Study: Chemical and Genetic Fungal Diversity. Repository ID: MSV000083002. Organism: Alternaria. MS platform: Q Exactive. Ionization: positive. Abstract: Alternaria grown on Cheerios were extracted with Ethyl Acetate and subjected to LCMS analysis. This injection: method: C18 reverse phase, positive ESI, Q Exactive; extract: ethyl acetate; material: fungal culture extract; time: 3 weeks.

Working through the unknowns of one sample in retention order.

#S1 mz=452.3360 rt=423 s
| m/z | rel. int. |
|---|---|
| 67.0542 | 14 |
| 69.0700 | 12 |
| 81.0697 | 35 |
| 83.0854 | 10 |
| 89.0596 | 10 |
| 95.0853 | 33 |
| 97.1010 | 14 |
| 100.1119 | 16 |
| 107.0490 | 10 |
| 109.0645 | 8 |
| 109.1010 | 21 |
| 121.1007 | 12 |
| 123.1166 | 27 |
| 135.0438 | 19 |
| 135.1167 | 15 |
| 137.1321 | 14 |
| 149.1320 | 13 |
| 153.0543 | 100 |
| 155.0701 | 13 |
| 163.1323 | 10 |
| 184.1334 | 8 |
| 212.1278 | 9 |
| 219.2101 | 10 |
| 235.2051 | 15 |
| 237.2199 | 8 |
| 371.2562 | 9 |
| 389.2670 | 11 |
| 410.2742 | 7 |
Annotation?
Ion C26H46NO5+, likely [M+NH4]+ of C26H42O5; structure open.
Peak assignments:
- 389.2670: C24H37O4+ loss of C2H9NO
- 371.2562: C24H35O3+ loss of C2H11NO2
- 237.2199: C16H29O+
- 235.2051: C16H27O+
- 219.2101: C16H27+
- 212.1278: C11H18NO3+
- 184.1334: C10H18NO2+
- 163.1323: C8H19O3+
- 155.0701: C8H11O3+
- 153.0543: C8H9O3+
- 149.1320: C11H17+
- 137.1321: C10H17+
- 135.1167: C10H15+
- 135.0438: C8H7O2+
- 123.1166: C9H15+
- 121.1007: C9H13+
- 109.1010: C8H13+
- 109.0645: C7H9O+
- 107.0490: C7H7O+
- 97.1010: C7H13+
- 95.0853: C7H11+
- 83.0854: C6H11+
- 81.0697: C6H9+
- 69.0700: C5H9+
- 67.0542: C5H7+

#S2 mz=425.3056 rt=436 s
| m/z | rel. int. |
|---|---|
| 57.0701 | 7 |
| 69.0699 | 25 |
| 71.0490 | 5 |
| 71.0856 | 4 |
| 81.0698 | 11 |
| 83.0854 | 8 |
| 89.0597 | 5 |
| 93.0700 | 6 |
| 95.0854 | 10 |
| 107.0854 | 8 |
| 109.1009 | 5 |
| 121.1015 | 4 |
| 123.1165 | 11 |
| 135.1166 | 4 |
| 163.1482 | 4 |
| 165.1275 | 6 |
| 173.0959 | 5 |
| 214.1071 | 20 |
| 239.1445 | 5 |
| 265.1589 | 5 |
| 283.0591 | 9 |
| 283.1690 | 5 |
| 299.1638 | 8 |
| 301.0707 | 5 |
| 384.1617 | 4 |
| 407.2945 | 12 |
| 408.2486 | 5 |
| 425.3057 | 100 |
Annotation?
Composition C28H41O3+; not identified further. This scan alone may not settle the call.
Peak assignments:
- 425.3057: precursor
- 407.2945: C28H39O2+ loss of H2O
- 299.1638: C19H23O3+ loss of C9H18
- 283.1690: C19H23O2+ loss of C9H18O
- 265.1589: C19H21O+ loss of C9H20O2
- 173.0959: C12H13O+
- 165.1275: C11H17O+
- 163.1482: C12H19+
- 135.1166: C10H15+
- 123.1165: C9H15+
- 121.1015: C9H13+
- 109.1009: C8H13+
- 107.0854: C8H11+
- 95.0854: C7H11+
- 93.0700: C7H9+
- 83.0854: C6H11+
- 81.0698: C6H9+
- 71.0856: C5H11+
- 71.0490: C4H7O+
- 69.0699: C5H9+
- 57.0701: C4H9+

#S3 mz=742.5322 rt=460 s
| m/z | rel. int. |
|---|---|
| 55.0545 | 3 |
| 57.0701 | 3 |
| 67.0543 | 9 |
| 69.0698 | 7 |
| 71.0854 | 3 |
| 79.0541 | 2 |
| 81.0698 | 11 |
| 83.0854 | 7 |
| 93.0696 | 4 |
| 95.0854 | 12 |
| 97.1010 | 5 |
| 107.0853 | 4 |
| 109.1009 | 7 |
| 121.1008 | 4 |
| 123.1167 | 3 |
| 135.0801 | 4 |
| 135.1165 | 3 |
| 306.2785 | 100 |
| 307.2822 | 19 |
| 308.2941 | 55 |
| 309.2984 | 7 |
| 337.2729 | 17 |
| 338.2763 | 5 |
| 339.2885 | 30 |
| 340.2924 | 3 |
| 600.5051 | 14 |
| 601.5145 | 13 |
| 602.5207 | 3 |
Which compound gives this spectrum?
Tentatively LNAPE 18:1/N-18:2, CCCCCC=CCC=CCCCCCCCC(=O)NCCOP(=O)(O)OCC(O)COC(=O)CCCCCCCC=CCCCCCCCC or a related isomer (C41H76NO8P, [M+H]+). Class: Glycerophospholipids.
Possible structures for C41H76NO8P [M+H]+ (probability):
- LNAPE 18:1/N-18:2, CCCCCC=CCC=CCCCCCCCC(=O)NCCOP(=O)(O)OCC(O)COC(=O)CCCCCCCC=CCCCCCCCC (56%)
- something else (44%)
Peak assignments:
- 339.2885: C21H39O3+
- 337.2729: C21H37O3+
- 308.2941: C20H38NO+
- 306.2785: C20H36NO+
- 109.1009: C8H13+
- 97.1010: C7H13+
- 95.0854: C7H11+
- 93.0696: C7H9+
- 83.0854: C6H11+
- 81.0698: C6H9+
- 69.0698: C5H9+
- 67.0543: C5H7+

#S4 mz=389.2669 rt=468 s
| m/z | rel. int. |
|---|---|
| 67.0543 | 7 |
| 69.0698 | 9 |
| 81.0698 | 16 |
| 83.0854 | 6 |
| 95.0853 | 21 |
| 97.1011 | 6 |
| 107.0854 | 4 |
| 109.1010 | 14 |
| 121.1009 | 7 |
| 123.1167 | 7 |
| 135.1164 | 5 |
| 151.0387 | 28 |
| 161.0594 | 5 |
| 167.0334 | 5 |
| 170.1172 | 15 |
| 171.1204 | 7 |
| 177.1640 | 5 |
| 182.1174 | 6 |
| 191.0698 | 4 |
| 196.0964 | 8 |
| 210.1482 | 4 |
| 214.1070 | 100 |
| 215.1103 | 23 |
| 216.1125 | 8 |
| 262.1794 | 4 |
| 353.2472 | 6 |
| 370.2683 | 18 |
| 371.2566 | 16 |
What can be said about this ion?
Best ion formula, uncertain: C24H37O4+. This ion alone may not settle the call.

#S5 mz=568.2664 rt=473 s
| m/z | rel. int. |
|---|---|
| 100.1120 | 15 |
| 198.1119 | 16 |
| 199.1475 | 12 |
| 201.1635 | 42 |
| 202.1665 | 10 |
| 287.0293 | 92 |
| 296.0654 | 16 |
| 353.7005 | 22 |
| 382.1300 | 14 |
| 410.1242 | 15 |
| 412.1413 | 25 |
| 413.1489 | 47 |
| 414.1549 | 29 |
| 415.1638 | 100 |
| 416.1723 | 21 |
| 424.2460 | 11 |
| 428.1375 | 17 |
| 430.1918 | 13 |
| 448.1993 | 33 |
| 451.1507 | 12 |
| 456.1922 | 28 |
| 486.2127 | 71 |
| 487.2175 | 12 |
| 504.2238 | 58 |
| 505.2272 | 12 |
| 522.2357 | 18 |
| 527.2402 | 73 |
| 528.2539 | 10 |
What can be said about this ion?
Small ions: 100.1120 C6H14N+.

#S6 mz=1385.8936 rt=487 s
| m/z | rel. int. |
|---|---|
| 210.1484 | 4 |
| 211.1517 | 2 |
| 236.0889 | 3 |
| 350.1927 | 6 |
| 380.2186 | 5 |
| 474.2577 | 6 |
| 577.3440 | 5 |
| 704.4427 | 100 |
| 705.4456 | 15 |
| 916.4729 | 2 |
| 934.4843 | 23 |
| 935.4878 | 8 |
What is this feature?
Composition C72H126N6NaO18+; not identified further. This ion alone may not settle the call. Much of the strong signal is not assigned to this ion.

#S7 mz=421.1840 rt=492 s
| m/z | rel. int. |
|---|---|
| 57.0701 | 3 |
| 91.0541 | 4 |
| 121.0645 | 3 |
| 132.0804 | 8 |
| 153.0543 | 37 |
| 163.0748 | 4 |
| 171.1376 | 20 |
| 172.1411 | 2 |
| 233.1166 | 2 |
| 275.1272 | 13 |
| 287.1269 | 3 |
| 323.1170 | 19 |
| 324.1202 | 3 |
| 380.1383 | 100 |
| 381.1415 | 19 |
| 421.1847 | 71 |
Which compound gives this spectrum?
Ion C22H29O8+, likely [M+H]+ of C22H28O8; structure open.

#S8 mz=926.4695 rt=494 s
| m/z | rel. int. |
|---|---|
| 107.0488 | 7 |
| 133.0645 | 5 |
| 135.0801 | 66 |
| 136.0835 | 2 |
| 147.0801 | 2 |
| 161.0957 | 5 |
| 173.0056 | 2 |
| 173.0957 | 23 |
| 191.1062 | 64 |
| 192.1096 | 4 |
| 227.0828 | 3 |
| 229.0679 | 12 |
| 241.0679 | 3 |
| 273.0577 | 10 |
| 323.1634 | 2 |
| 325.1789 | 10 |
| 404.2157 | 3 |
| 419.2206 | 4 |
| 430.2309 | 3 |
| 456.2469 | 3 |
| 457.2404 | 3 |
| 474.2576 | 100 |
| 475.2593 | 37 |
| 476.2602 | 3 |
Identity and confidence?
Small ions: 135.0801 C9H11O+, 107.0488 C7H7O+.

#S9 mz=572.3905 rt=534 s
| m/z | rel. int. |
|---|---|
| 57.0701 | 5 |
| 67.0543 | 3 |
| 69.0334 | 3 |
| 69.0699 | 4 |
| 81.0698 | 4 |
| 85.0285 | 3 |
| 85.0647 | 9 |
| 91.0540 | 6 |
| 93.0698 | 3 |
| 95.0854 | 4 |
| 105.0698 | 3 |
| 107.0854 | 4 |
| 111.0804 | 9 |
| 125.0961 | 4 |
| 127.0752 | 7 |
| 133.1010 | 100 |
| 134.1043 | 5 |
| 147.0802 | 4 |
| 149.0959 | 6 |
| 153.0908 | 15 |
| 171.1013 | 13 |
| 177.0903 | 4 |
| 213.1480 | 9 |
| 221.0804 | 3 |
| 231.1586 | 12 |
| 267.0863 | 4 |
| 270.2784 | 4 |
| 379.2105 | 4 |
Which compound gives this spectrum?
Ion C34H54NO6+, likely [M+NH4]+ of C34H50O6; structure open.
Peak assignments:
- 270.2784: C17H36NO+
- 267.0863: C13H15O6+
- 231.1586: C12H23O4+
- 213.1480: C12H21O3+
- 171.1013: C9H15O3+
- 153.0908: C9H13O2+
- 149.0959: C10H13O+
- 147.0802: C10H11O+
- 133.1010: C10H13+
- 127.0752: C7H11O2+
- 125.0961: C8H13O+
- 111.0804: C7H11O+
- 91.0540: C7H7+
- 85.0647: C5H9O+
- 81.0698: C6H9+
- 57.0701: C4H9+

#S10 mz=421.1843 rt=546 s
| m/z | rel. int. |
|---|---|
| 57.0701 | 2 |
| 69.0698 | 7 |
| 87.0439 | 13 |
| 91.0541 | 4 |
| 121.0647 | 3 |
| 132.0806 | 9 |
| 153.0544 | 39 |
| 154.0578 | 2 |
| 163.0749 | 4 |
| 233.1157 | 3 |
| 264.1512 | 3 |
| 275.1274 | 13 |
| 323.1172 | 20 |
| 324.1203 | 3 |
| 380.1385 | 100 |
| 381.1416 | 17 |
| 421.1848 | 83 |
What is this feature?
Ion C22H29O8+, likely [M+H]+ of C22H28O8; structure open.

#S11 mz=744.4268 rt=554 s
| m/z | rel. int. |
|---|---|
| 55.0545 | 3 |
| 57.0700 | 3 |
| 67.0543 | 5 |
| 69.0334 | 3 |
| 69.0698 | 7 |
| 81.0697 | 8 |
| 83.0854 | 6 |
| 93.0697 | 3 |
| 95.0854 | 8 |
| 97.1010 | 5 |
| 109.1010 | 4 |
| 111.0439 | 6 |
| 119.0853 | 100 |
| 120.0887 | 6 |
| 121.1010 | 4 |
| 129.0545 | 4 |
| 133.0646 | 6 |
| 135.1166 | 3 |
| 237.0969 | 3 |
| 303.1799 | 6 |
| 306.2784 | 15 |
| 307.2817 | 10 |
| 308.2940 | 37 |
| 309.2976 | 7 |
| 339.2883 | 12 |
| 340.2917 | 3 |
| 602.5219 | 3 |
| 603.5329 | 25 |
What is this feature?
Small ions: 119.0853 C9H11+, 111.0439 C6H7O2+, 95.0854 C7H11+, 83.0854 C6H11+, 81.0697 C6H9+, 69.0698 C5H9+, 67.0543 C5H7+.

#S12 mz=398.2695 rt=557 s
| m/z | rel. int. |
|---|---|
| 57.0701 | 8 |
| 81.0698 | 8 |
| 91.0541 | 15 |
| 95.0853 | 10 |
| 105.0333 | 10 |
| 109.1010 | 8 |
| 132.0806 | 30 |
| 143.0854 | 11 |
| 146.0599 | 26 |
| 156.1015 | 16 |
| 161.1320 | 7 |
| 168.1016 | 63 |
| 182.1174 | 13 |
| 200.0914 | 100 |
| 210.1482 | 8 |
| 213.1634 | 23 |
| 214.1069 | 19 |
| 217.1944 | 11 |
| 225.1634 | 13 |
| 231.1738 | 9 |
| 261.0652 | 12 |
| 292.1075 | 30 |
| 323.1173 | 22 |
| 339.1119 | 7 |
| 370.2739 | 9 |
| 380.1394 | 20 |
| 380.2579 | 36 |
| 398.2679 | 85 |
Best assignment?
Best ion formula, uncertain: C25H36NO3+.
Possible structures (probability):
- CC1CC(C)C2C(C=CC(C3(C)OC3C)C2C(=O)C2=C(O)C(C(C)C)N(C)C2=O)C1 as [M+H-H2O]+ (14%)
- CC=C(C)C1C(C)=CC2C=CCC(C)C2C1C(O)=C1C(=O)C(C(C)C)N(C)C1=O as [M+H]+ (in silico) (4%)
- something else (82%)
Peak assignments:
- 398.2679: precursor
- 380.2579: C25H34NO2+ loss of H2O
- 370.2739: C24H36NO2+ loss of CO
- 231.1738: C16H23O+ loss of C9H13NO2
- 225.1634: C17H21+ loss of C8H15NO3
- 217.1944: C16H25+ loss of C9H11NO3
- 213.1634: C16H21+ loss of C9H15NO3
- 210.1482: C12H20NO2+ loss of C13H16O
- 182.1174: C10H16NO2+
- 168.1016: C9H14NO2+
- 161.1320: C12H17+
- 156.1015: C8H14NO2+
- 146.0599: C9H8NO+
- 143.0854: C11H11+
- 132.0806: C9H10N+
- 109.1010: C8H13+
- 105.0333: C7H5O+
- 95.0853: C7H11+
- 91.0541: C7H7+
- 81.0698: C6H9+
- 57.0701: C4H9+

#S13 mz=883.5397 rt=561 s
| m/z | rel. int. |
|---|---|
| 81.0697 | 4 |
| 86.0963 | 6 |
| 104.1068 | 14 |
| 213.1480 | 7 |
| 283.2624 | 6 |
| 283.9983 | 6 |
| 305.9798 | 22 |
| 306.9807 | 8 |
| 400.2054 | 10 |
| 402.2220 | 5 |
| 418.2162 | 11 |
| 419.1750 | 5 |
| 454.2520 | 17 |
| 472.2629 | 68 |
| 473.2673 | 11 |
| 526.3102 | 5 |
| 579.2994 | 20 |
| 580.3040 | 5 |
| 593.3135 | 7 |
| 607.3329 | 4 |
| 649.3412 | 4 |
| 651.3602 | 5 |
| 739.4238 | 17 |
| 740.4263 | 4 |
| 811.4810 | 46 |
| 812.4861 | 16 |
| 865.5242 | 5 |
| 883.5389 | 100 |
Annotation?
Small ions: 104.1068 C5H14NO+, 86.0963 C5H12N+, 81.0697 C6H9+. Often a marker: 104.1068 (choline); isomers are possible.

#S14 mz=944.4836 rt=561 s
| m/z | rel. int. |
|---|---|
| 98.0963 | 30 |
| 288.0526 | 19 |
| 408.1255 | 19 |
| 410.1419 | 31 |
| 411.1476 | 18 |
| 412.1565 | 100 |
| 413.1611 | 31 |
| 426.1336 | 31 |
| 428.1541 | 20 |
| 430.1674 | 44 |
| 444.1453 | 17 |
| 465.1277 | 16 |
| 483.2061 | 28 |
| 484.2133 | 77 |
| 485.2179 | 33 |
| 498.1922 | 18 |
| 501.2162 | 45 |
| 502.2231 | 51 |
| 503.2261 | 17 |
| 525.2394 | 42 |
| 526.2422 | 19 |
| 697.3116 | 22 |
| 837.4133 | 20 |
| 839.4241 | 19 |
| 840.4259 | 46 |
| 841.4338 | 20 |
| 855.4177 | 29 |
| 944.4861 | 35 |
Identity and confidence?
Small ions: 98.0963 C6H12N+.

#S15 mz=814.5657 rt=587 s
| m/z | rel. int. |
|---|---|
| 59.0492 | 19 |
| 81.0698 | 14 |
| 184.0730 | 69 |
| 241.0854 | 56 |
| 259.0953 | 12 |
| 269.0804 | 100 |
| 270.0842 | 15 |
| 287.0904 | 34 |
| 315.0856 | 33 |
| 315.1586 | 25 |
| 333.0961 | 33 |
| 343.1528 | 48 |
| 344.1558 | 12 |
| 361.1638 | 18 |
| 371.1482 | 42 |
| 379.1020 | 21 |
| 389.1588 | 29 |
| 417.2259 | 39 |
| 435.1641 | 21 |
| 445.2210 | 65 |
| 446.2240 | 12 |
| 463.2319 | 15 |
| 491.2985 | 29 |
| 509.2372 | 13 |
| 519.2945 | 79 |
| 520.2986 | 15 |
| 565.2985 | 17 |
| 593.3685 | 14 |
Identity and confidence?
Small ions: 81.0698 C6H9+, 59.0492 C3H7O+.

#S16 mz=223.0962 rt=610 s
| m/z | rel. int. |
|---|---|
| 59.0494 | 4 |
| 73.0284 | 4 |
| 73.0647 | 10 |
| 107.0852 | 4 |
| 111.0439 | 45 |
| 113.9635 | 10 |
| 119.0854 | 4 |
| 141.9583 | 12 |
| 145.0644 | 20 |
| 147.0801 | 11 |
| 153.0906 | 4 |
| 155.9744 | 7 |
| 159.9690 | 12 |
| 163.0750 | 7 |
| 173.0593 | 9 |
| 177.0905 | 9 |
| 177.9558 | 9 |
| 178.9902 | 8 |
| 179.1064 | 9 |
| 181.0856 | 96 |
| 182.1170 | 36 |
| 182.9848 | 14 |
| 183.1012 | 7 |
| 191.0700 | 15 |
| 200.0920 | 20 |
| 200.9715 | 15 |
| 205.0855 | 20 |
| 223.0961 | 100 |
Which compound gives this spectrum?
Ion C12H15O4+, likely [M+H]+ of C12H14O4; structure open.
Peak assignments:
- 223.0961: precursor
- 205.0855: C12H13O3+ loss of H2O
- 191.0700: C11H11O3+ loss of CH4O
- 181.0856: C10H13O3+ loss of C2H2O
- 179.1064: C11H15O2+ loss of CO2
- 177.0905: C11H13O2+ loss of CH2O2
- 173.0593: C11H9O2+ loss of CH6O2
- 163.0750: C10H11O2+ loss of C2H4O2
- 147.0801: C10H11O+ loss of C2H4O3
- 145.0644: C10H9O+ loss of C2H6O3
- 111.0439: C6H7O2+ loss of C6H8O2
- 73.0647: C4H9O+ loss of C8H6O3
- 73.0284: C3H5O2+ loss of C9H10O2
- 59.0494: C3H7O+ loss of C9H8O3

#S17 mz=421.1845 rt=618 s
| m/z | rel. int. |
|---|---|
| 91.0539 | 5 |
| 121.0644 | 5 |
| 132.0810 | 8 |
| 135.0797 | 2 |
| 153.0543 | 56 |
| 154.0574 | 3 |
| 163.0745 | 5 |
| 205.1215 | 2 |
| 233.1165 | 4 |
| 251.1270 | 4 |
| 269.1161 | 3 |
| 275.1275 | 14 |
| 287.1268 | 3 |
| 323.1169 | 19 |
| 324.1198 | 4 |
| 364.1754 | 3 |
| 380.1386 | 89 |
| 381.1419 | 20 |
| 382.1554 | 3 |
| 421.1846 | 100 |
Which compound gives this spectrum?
Ion C22H29O8+, likely [M+H]+ of C22H28O8; structure open.

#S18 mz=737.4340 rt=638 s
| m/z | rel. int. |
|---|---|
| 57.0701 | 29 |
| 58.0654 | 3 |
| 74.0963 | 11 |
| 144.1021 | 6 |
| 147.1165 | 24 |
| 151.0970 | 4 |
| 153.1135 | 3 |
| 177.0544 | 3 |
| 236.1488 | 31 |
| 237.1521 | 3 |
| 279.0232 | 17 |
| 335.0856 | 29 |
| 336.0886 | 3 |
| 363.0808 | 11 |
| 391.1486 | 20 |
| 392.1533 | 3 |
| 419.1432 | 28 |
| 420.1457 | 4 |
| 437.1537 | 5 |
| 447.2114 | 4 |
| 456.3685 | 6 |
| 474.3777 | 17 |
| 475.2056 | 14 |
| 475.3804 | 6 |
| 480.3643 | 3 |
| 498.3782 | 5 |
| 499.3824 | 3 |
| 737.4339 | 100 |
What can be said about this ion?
Small ions: 153.1135 C7H13N4+, 147.1165 C11H15+, 144.1021 C7H14NO2+, 74.0963 C4H12N+, 58.0654 C3H8N+, 57.0701 C4H9+.

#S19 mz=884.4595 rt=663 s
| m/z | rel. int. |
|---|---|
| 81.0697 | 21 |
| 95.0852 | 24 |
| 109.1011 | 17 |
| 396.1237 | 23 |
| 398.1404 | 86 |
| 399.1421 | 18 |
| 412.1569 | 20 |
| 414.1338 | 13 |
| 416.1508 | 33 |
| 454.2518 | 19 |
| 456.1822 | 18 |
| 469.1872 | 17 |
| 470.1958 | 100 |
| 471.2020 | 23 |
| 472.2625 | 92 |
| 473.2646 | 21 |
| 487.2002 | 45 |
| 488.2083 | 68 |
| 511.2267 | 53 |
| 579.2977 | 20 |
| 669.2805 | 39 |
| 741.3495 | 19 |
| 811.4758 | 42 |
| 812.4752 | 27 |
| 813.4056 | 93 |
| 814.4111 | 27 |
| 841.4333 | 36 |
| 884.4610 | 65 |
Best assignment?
Small ions: 109.1011 C8H13+, 95.0852 C7H11+, 81.0697 C6H9+.
